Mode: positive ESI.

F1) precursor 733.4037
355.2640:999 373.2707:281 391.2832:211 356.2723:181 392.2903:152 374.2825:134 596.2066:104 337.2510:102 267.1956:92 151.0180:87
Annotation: Formula: undetermined. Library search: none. RT = 4.2 min

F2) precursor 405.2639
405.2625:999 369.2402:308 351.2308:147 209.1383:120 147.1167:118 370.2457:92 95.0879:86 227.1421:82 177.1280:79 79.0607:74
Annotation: Composition C24H37O5+; not identified further. RT = 4.2 min

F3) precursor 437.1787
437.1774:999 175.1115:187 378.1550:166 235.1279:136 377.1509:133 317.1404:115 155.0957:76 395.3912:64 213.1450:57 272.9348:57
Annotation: Best ion formula, uncertain: C20H30NaO9+. RT = 4.3 min

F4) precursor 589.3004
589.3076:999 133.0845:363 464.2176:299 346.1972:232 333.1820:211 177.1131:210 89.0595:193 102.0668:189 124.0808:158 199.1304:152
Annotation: Fragments with one fitting formula: 89.0595 C4H9O2+. Commonly read as 89.0595 (polyethylene glycol unit), though other structures fit. Formula: undetermined. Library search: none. RT = 4.2 min

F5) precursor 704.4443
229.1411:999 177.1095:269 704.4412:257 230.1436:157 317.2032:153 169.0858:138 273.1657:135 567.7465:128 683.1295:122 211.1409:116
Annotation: Composition C32H66NO15+; not identified further. This scan alone may not settle the call. Much of the strong signal is not assigned to this ion. RT = 4.2 min

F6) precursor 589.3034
589.3017:999[precursor] 464.2222:491[C31H30NO3+] 465.2228:239 346.1919:238[C22H24N3O+] 466.2327:153[C26H32N3O5+] 333.1891:130 587.2900:124 421.2304:119[C22H33N2O6+] 299.1369:106[C17H19N2O3+] 199.1282:96
Annotation: Ion C33H41N4O6+, likely [M+H]+ of C33H40N4O6; structure open. This scan alone may not settle the call. RT = 4.2 min.
Structure candidates for C33H40N4O6 [M+H]+, most likely first: C=CC1=C(C)C(CC2=NC(=Cc3[nH]c(CC4NC(=O)C(C)=C4CC)c(C)c3CCC(=O)O)C(CCC(=O)O)=C2C)NC1=O: 0.27; CCC1=C(C)C(C=c2[nH]c(=Cc3[nH]c(CC4NC(=O)C(C)=C4CC)c(C)c3CCC(=O)O)c(CCC(=O)O)c2C)=NC1=O: 0.03; CCC1=C(C)C(=O)N=C1C=c1[nH]c(=Cc2[nH]c(CC3NC(=O)C(CC)=C3C)c(C)c2CCC(=O)O)c(CCC(=O)O)c1C: 0.03; not listed: 0.67

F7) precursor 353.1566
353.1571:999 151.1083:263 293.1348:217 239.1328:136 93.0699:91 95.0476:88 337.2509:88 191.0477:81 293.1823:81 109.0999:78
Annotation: Best ion formula, uncertain: C16H26NaO7+. RT = 4.2 min

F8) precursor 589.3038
589.3018:999[precursor] 464.2192:333 465.2198:304 466.2331:275[C26H32N3O5+] 346.1917:266[C22H24N3O+] 133.0844:215 348.2115:187[C15H30N3O6+] 587.2877:151 347.1961:103 421.2382:102
Annotation: Ion C33H41N4O6+, likely [M+H]+ of C33H40N4O6; structure open. This scan alone may not settle the call. RT = 4.2 min.
Structure candidates for C33H40N4O6 [M+H]+, most likely first: C=CC1=C(C)C(CC2=NC(=Cc3[nH]c(CC4NC(=O)C(C)=C4CC)c(C)c3CCC(=O)O)C(CCC(=O)O)=C2C)NC1=O: 0.27; CCC1=C(C)C(C=c2[nH]c(=Cc3[nH]c(CC4NC(=O)C(C)=C4CC)c(C)c3CCC(=O)O)c(CCC(=O)O)c2C)=NC1=O: 0.03; CCC1=C(C)C(=O)N=C1C=c1[nH]c(=Cc2[nH]c(CC3NC(=O)C(CC)=C3C)c(C)c2CCC(=O)O)c(CCC(=O)O)c1C: 0.03; not listed: 0.67

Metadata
Organism or sample type: Homo sapiens
MS platform: maXis impact HD
Sample metadata: material: stool (fecal swab); method: reverse-phase C18 LC-MS, maXis Impact HD qTOF; extract: 90% ethanol-water
Dataset: American Gut Phase 1 - Metabolomics
Keywords: human, stool, fecal, metabolome
